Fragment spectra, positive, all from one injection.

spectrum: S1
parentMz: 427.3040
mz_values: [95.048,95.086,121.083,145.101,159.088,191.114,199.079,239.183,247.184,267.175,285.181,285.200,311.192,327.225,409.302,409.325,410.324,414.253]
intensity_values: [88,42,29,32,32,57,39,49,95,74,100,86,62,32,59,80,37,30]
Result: By mass alone: 145.101 C11H13+, 95.086 C7H11+. It comes off at 7.0 min.

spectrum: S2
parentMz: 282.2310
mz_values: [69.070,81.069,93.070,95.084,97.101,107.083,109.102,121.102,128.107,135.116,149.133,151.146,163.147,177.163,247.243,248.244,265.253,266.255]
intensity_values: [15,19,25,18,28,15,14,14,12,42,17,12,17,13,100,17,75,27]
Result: By mass alone: 69.070 C5H9+. It comes off at 7.0 min.

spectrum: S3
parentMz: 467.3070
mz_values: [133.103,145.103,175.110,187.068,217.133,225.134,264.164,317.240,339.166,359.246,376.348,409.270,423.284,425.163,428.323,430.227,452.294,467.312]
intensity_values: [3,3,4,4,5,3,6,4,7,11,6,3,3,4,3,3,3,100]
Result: No annotation. It comes off at 7.1 min.

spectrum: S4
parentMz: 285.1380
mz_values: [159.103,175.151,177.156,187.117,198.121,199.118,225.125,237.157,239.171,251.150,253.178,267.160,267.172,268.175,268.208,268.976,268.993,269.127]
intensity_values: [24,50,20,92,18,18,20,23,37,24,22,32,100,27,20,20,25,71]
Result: Neutral losses: H2S to 251.150. It comes off at 7.1 min.

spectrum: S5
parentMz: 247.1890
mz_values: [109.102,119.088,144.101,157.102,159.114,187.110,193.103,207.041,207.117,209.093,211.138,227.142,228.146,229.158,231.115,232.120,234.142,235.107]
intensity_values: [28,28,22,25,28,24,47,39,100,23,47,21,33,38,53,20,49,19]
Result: Unassigned. It comes off at 7.1 min.

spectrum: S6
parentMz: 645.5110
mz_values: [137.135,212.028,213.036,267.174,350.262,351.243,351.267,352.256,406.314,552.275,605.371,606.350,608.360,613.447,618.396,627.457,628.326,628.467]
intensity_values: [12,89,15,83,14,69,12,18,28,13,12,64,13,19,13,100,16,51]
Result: Tentative composition C40H69O6+. A better scan would help confirm this. It comes off at 7.1 min.

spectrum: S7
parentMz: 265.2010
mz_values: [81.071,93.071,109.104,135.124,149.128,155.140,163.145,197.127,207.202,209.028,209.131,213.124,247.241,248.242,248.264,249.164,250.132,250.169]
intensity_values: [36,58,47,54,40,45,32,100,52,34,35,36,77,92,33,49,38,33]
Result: By mass alone: 93.071 C7H9+. It comes off at 7.0 min.

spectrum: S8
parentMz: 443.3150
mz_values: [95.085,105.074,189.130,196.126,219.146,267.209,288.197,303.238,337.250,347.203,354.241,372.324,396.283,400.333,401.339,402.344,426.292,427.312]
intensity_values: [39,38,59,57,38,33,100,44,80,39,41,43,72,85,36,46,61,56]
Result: By mass alone: 95.085 C7H11+. It comes off at 7.1 min.

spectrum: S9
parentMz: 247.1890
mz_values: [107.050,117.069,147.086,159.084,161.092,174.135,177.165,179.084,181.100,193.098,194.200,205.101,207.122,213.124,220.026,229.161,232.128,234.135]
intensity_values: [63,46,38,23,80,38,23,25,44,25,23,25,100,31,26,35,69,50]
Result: By mass alone: 174.135 C6H16N5O+. It comes off at 7.0 min.

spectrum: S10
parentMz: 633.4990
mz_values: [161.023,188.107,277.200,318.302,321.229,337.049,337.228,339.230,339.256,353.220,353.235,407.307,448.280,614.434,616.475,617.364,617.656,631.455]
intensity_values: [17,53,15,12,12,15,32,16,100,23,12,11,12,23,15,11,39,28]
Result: Unassigned. It comes off at 7.1 min.

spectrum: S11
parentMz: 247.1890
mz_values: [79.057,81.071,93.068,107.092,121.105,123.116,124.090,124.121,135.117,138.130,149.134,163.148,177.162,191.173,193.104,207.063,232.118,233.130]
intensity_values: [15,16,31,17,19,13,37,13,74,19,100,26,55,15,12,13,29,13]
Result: No confident match or formula. It comes off at 7.0 min.

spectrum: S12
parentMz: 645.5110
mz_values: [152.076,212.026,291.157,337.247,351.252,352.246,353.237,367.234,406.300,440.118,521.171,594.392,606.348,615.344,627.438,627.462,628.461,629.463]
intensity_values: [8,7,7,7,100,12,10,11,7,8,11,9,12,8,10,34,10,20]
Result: Tentative composition C40H69O6+. (p = 0.73). It comes off at 7.1 min.
Peak formulas, by exact mass: 351.252: C21H35O4+

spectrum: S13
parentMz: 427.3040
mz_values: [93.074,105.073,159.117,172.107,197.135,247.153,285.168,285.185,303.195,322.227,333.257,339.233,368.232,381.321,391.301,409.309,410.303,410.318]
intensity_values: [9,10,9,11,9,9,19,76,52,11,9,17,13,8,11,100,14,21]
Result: By mass alone: 159.117 C12H15+. It comes off at 7.0 min.

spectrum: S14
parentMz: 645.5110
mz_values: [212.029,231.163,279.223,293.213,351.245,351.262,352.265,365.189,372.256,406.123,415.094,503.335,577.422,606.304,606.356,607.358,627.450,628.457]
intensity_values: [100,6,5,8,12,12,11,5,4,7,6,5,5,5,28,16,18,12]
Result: Tentative composition C40H69O6+. A better scan would help confirm this. It comes off at 7.1 min.

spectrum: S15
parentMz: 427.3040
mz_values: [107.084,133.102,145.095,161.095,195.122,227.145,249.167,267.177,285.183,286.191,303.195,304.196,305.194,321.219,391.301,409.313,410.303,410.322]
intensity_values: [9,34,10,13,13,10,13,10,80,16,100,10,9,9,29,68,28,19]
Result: By mass alone: 133.102 C10H13+. It comes off at 7.0 min.

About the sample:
Organism: Lecanicillium psalliotae
Mass spectrometer: Xevo TQ MS
Strain: H35
Medium: oats
Study: L psaliote H35 pure compared on three substrates
Tags: Hyperparasite fungi
